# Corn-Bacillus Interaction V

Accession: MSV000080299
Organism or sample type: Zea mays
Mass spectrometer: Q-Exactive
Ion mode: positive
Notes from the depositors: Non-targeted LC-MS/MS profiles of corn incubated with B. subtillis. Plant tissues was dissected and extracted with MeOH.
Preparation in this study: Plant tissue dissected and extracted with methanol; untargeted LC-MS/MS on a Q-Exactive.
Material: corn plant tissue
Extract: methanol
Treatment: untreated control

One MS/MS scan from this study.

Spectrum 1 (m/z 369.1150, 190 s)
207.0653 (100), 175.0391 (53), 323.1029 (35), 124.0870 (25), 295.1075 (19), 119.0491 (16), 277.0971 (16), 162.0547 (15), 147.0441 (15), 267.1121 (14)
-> Tentative composition C17H21O9+. A better scan would help confirm this.
Peak assignments: 119.0491 = C8H7O+ | 147.0441 = C9H7O2+ | 175.0391 = C10H7O3+ | 207.0653 = C11H11O4+
